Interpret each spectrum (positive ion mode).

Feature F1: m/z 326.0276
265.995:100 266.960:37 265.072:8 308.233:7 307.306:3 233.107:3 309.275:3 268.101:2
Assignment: Likely inorganic or metal-containing ion. A better scan would help confirm this. Estimated probability 0.78. Retention time: 80.5 min.

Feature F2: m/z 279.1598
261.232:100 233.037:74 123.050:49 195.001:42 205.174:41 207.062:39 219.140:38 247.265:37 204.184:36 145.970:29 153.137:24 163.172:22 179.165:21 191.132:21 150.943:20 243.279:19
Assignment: Tentative composition C16H23O4+. A better scan would help confirm this. Retention time: 80.5 min.

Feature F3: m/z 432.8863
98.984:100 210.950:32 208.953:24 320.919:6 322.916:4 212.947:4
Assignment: Likely inorganic or metal-containing ion. Estimated probability 0.80. Retention time: 80.5 min.

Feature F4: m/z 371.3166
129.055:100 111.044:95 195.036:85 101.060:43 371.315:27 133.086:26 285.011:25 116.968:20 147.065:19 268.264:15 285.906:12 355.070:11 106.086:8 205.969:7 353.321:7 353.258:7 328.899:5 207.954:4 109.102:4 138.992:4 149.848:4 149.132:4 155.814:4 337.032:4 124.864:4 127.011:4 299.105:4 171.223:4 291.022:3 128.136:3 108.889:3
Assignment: Tentatively Di(2-ethylhexyl) adipate, CCCCC(CC)COC(=O)CCCCC(=O)OCC(CC)CCCC or a related isomer (C22H42O4, [M+H]+). Likely class: Fatty Acyls. Estimated probability 0.68. Retention time: 80.8 min.
Peak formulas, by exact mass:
101.060 C5H9O2+
109.102 C8H13+
111.044 C6H7O2+
129.055 C6H9O3+
147.065 C6H11O4+
149.132 C11H17+
371.315 precursor
Structure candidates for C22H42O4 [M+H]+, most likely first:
Di(2-ethylhexyl) adipate, CCCCC(CC)COC(=O)CCCCC(=O)OCC(CC)CCCC (38%)
Dioctyl adipate, CCCCCCCCOC(=O)CCCCC(=O)OCCCCCCCC (5%)
other (57%)

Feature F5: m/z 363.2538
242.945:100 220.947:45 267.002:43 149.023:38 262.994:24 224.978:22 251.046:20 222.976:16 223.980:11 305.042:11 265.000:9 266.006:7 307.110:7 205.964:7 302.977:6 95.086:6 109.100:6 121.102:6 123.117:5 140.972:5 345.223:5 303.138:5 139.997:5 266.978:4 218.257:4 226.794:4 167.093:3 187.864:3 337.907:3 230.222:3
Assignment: Tentative composition C22H35O4+. Some main peaks are unassigned, so the spectrum may be mixed. Retention time: 80.8 min.

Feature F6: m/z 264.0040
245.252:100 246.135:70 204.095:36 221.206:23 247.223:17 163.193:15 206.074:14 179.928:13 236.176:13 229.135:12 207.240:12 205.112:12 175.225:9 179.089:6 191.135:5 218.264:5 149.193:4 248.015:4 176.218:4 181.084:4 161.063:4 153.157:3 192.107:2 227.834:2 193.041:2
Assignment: Tentative composition C4H12NO8P2+. Retention time: 80.8 min.

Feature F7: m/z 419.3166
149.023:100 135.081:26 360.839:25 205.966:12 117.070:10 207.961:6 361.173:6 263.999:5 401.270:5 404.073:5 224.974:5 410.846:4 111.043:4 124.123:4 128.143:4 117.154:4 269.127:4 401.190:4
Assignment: Likely formula C26H42O4 ([M+H]+, ion C26H43O4+). A better scan would help confirm this. Estimated probability 0.81. Retention time: 80.8 min.
Peak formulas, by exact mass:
117.070 C9H9+
135.081 C9H11O+
149.023 C8H5O3+
Structure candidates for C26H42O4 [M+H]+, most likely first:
Diisononyl phthalate, CC(C)CCCCCCOC(=O)c1ccccc1C(=O)OCCCCCCC(C)C (30%)
Octyl decyl phthalate, CCCCCCCCCCOC(=O)c1ccccc1C(=O)OCCCCCCCC (3%)
other (67%)

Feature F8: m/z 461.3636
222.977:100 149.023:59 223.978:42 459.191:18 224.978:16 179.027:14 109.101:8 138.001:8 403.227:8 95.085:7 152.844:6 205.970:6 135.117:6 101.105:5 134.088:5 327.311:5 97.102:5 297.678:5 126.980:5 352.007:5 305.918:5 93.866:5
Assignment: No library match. Formula: undetermined. Small ions: 135.117 C10H15+, 109.101 C8H13+, 97.102 C7H13+, 95.085 C7H11+. Retention time: 80.9 min.

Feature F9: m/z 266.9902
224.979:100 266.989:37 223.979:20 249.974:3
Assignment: Likely inorganic or metal-containing ion. Estimated probability 0.80. Retention time: 81.2 min.

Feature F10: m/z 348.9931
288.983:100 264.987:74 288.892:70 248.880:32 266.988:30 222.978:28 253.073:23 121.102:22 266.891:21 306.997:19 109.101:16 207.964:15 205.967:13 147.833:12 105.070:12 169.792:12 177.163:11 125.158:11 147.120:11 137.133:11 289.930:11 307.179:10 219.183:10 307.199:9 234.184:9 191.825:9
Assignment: Likely inorganic or metal-containing ion. A better scan would help confirm this. Estimated probability 0.78. Retention time: 81.2 min.

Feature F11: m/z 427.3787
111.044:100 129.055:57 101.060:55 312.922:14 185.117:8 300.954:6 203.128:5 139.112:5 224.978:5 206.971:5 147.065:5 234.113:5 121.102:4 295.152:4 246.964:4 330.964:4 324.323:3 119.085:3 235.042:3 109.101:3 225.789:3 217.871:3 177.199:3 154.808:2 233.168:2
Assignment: Likely formula C26H50O4 ([M+H]+, ion C26H51O4+). Estimated probability 0.96. Retention time: 81.2 min.
Peak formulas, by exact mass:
101.060 C5H9O2+
111.044 C6H7O2+
121.102 C9H13+
129.055 C6H9O3+
139.112 C9H15O+
147.065 C6H11O4+
185.117 C10H17O3+
203.128 C10H19O4+
Structure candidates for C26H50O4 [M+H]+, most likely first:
bis(8-methylnonyl) hexanedioate, CC(C)CCCCCCCOC(=O)CCCCC(=O)OCCCCCCCC(C)C (21%)
didecyl hexanedioate, CCCCCCCCCCOC(=O)CCCCC(=O)OCCCCCCCCCC (8%)
bis(5-methyl-2-propan-2-ylhexyl) hexanedioate, CC(C)CCC(COC(=O)CCCCC(=O)OCC(CCC(C)C)C(C)C)C(C)C (3%)
other (68%)

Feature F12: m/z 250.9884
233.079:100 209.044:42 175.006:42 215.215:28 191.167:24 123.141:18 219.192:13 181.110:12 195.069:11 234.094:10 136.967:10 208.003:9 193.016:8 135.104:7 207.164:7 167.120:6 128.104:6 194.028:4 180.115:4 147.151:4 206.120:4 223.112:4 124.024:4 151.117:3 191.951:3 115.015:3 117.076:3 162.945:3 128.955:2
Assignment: Likely inorganic or metal-containing ion. A better scan would help confirm this. Estimated probability 0.78. Retention time: 81.3 min.

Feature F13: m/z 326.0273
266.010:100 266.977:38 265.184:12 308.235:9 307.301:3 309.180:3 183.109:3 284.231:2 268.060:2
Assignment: Likely inorganic or metal-containing ion. A better scan would help confirm this. Estimated probability 0.78. Retention time: 81.5 min.

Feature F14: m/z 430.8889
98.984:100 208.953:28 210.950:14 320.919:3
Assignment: Likely inorganic or metal-containing ion. Estimated probability 0.80. Retention time: 81.6 min.

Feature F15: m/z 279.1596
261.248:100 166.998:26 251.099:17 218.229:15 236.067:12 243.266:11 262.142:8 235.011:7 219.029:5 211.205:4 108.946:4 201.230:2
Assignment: Composition C16H23O4+; not identified further. A better scan would help confirm this. Some main peaks are unassigned, so the spectrum may be mixed. Retention time: 81.6 min.

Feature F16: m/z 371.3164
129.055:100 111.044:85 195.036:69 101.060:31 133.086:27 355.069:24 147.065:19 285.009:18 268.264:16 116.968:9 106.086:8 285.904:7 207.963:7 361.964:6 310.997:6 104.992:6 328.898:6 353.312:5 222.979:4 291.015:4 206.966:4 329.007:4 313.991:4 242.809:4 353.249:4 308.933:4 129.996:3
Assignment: Tentatively Di(2-ethylhexyl) adipate, CCCCC(CC)COC(=O)CCCCC(=O)OCC(CC)CCCC (C22H42O4, [M+H]+). Likely class: Fatty Acyls. Estimated probability 0.66. Retention time: 81.9 min.
Peak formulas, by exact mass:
101.060 C5H9O2+
111.044 C6H7O2+
129.055 C6H9O3+
147.065 C6H11O4+
Structure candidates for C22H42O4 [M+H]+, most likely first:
Di(2-ethylhexyl) adipate, CCCCC(CC)COC(=O)CCCCC(=O)OCC(CC)CCCC (66%)
Dioctyl adipate, CCCCCCCCOC(=O)CCCCC(=O)OCCCCCCCC (8%)
6-hexadecoxy-6-oxohexanoic acid, CCCCCCCCCCCCCCCCOC(=O)CCCCC(=O)O (3%)
other (23%)

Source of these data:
Organism or sample type: Homo sapiens
MS platform: LTQ Orbitrap Velos
Time: 0 h
Treatment: mock infection
Method: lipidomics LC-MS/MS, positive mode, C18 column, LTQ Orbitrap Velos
Material: cultured lung cells, lipid extract
Extract: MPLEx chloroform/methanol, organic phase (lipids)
Strain: Calu-3
Study: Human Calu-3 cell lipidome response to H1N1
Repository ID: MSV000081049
